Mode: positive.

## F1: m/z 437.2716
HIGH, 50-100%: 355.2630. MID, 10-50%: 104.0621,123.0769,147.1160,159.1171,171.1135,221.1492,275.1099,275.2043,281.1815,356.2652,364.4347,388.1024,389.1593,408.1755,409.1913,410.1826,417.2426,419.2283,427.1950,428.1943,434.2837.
Best ion formula, uncertain: C25H41O4S+. This scan alone may not settle the call. Much of the strong signal is not assigned to this ion. RT = 4.9 min

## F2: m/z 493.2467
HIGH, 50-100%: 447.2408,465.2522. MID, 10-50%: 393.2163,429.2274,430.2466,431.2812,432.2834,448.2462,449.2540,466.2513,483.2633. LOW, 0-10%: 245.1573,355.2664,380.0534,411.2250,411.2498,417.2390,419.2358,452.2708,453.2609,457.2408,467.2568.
Best ion formula, uncertain: C27H33N4O5+. This scan alone may not settle the call. RT = 4.9 min.
Peak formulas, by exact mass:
- 393.2163 C24H29N2O3+
- 429.2274 C26H29N4O2+ (CH2O2 + H2O lost)
- 447.2408 C26H31N4O3+ (CH2O2 lost)
- 449.2540 C26H33N4O3+ (CO2 lost)
- 465.2522 C26H33N4O4+ (CO lost)

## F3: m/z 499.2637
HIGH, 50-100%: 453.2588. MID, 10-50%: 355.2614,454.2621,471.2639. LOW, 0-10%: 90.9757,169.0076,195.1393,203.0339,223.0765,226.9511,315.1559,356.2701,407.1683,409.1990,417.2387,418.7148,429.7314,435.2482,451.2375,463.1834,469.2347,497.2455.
Best ion formula, uncertain: C27H40NaO7+. This scan alone may not settle the call. RT = 4.9 min.
Peak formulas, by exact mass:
- 223.0765 C15H11O2+
- 435.2482 C26H36NaO4+ (CH2O2 + H2O lost)
- 453.2588 C26H38NaO5+ (CH2O2 lost)

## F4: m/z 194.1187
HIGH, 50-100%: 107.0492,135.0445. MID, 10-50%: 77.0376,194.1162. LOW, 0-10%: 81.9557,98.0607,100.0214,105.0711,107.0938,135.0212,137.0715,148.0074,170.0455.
Composition C11H16NO2+; not identified further. This scan alone may not settle the call. RT = 5.0 min.
Peak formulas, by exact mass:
- 77.0376 C6H5+
- 98.0607 C5H8NO+ (C6H8O lost)
- 107.0492 C7H7O+ (C4H9NO lost)
- 135.0445 C8H7O2+ (C3H9N lost)
- 194.1162 C11H16NO2+ (precursor)

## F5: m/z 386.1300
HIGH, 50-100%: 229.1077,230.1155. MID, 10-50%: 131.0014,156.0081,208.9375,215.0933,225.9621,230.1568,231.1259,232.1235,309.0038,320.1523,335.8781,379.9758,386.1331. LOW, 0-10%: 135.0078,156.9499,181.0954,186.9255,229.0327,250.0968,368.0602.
Ion C18H20N5O3S+, likely [M+H]+ of C18H19N5O3S; structure open. This scan alone may not settle the call. RT = 5.0 min.
Peak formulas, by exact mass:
- 215.0933 C11H11N4O+
- 229.0327 C13H9O2S+
- 229.1077 C12H13N4O+
- 230.1155 C12H14N4O+•
- 231.1259 C14H17NO2+•
- 320.1523 C18H18N5O+ (H2O2S lost)

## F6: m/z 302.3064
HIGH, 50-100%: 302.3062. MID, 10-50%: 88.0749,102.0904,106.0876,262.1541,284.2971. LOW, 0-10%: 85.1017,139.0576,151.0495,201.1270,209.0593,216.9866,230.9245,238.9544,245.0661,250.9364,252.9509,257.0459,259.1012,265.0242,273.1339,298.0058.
Composition C18H40NO2+; not identified further. RT = 5.1 min

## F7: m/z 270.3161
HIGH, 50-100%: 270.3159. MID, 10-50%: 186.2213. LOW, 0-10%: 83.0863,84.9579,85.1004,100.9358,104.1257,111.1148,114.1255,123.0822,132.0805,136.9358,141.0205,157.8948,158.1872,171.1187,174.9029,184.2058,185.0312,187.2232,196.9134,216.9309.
Composition C18H40N+; not identified further. This scan alone may not settle the call. RT = 5.4 min.
Peak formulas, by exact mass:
- 85.1004 C6H13+
- 184.2058 C12H26N+ (C6H14 lost)
- 186.2213 C12H28N+ (C6H12 lost)
- 270.3159 C18H40N+ (precursor)

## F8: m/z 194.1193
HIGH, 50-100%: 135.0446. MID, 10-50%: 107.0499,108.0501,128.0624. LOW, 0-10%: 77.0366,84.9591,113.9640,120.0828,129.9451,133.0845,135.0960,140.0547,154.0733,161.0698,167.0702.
Losses from the precursor: C3H9N to 135.0446. By mass alone: 107.0499 C7H7O+. RT = 5.7 min

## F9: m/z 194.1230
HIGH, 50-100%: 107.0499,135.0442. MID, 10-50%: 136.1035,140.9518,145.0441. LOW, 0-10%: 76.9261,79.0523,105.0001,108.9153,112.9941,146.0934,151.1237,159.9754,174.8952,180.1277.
Not annotated. RT = 5.7 min

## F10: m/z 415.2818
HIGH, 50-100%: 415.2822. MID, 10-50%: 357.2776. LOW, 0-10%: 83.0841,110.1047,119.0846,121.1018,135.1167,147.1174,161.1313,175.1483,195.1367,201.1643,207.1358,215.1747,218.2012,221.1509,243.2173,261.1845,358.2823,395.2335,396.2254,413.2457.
[M+Na]+ of C24H40O4; a weak lead is Deoxycholic acid, CC(CCC(=O)O)C1CCC2C3CCC4CC(O)CCC4(C)C3CC(O)C12C or something close to it. Likely class: Steroids and steroid derivatives. RT = 5.9 min.
Peak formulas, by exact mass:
- 119.0846 C9H11+
- 121.1018 C9H13+
- 135.1167 C10H15+
- 147.1174 C11H15+
- 175.1483 C13H19+
- 201.1643 C15H21+
- 207.1358 C11H20NaO2+
- 221.1509 C12H22NaO2+
- 261.1845 C17H25O2+
- 415.2822 C24H40NaO4+ (precursor)
Chance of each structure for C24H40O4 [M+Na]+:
- Deoxycholic acid, CC(CCC(=O)O)C1CCC2C3CCC4CC(O)CCC4(C)C3CC(O)C12C 0.26
- 1beta,3alpha-Dihydroxy-5beta-cholan-24-oic Acid, CC(CCC(=O)O)C1CCC2C3CCC4CC(O)CC(O)C4(C)C3CCC12C 0.04
- CC(CCC(=O)O)C1CCC2C1C(C)CC1C2C(O)CC2CC(O)CCC21C 0.04
- ChenoDeoxyCholic acid, CC(CCC(=O)O)C1CCC2C3C(O)CC4CC(O)CCC4(C)C3CCC12C 0.04
- Hyodeoxycholic acid, CC(CCC(=O)O)C1CCC2C3CC(O)C4CC(O)CCC4(C)C3CCC12C 0.04
- something else 0.58

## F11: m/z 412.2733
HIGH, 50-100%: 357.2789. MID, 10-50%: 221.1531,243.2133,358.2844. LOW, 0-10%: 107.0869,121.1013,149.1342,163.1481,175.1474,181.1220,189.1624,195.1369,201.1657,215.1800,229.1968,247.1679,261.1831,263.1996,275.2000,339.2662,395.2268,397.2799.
By mass alone: 163.1481 C12H19+, 121.1013 C9H13+. RT = 5.9 min

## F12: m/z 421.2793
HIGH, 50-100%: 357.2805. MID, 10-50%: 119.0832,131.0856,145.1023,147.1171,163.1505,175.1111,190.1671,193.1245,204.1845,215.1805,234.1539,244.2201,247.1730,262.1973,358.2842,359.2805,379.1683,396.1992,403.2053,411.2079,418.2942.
By mass alone: 147.1171 C11H15+, 131.0856 C10H11+. RT = 5.9 min

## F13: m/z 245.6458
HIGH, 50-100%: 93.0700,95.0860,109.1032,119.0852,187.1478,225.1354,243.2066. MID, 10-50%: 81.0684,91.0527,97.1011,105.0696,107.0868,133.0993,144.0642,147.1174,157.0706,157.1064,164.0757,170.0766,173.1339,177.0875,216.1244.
Unassigned. RT = 5.9 min

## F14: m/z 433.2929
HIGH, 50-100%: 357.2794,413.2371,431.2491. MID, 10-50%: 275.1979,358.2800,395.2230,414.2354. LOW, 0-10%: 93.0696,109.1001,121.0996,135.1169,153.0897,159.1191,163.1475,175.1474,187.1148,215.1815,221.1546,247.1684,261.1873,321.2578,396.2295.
Composition C24H42NaO5+; not identified further. This ion alone may not settle the call. Much of the strong signal is not assigned to this ion. RT = 6.0 min

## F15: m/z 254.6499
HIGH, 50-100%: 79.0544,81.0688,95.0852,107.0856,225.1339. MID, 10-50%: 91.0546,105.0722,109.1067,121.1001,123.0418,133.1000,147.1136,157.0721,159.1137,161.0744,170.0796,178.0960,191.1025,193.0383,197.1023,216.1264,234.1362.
Unassigned. RT = 6.0 min

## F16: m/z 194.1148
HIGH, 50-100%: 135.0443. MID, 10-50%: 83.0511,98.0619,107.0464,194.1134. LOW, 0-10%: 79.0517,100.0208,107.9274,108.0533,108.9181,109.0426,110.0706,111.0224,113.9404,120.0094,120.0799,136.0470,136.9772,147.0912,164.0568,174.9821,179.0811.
By mass alone: 147.0912 C9H11N2+, 120.0799 C8H10N+. RT = 6.1 min

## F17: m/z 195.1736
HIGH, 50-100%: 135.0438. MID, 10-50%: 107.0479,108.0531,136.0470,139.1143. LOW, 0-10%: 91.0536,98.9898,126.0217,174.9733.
Composition C13H23O+; not identified further. This scan alone may not settle the call. Much of the strong signal is not assigned to this ion. RT = 6.2 min

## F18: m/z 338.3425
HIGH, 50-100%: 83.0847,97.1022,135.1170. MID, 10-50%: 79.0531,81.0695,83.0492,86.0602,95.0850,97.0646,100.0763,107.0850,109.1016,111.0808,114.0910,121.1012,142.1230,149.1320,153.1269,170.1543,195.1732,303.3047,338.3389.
Ion C22H44NO+, likely [M+H]+ of C22H43NO; structure open. RT = 6.4 min.
Peak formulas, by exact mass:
- 81.0695 C6H9+
- 83.0492 C5H7O+
- 83.0847 C6H11+
- 86.0602 C4H8NO+
- 95.0850 C7H11+
- 97.0646 C6H9O+
- 100.0763 C5H10NO+
- 107.0850 C8H11+
- 109.1016 C8H13+
- 111.0808 C7H11O+
- 114.0910 C6H12NO+
- 121.1012 C9H13+
- 135.1170 C10H15+
- 142.1230 C8H16NO+
- 149.1320 C11H17+
- 153.1269 C10H17O+
- 170.1543 C10H20NO+
- 195.1732 C13H23O+
- 303.3047 C22H39+ (H2O + NH3 lost)
- 338.3389 C22H44NO+ (precursor)

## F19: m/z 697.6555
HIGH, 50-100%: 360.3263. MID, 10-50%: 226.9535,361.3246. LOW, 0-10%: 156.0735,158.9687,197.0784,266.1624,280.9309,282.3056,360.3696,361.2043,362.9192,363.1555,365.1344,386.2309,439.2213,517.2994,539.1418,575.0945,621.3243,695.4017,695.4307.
Best ion formula, uncertain: C44H86N2NaO2+. This scan alone may not settle the call. RT = 6.5 min.
Peak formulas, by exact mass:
- 360.3263 C24H42NO+

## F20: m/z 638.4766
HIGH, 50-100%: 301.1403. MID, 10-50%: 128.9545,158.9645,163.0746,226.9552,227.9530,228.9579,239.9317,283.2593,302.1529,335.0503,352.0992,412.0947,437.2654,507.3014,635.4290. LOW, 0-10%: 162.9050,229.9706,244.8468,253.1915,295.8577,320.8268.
Best ion formula, uncertain: C33H69NO8P+. This scan alone may not settle the call. RT = 6.5 min

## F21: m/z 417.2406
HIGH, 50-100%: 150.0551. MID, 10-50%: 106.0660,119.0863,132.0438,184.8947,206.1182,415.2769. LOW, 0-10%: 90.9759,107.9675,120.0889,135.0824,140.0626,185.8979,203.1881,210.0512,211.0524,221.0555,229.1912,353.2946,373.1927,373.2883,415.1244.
Best ion formula, uncertain: C23H33N2O5+. This scan alone may not settle the call. RT = 6.6 min.
Peak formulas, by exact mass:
- 106.0660 C7H8N+
- 119.0863 C9H11+
- 132.0438 C8H6NO+
- 150.0551 C8H8NO2+
- 206.1182 C12H16NO2+
- 221.0555 C10H9N2O4+
- 229.1912 C12H25N2O2+

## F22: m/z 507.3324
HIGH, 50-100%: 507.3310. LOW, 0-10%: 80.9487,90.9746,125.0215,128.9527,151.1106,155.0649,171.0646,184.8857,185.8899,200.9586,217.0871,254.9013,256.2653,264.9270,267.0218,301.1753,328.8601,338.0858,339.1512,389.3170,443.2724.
Best ion formula, uncertain: C29H47O7+. This scan alone may not settle the call. RT = 6.6 min

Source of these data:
Source: Cutibacterium acnes
Instrument: maXis
Method: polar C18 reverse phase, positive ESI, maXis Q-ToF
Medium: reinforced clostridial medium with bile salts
Time: 72 h anaerobic incubation
Extract: methanol
Material: bacterial culture
Strain: Propionibacterium acnes HL020PA1
Title: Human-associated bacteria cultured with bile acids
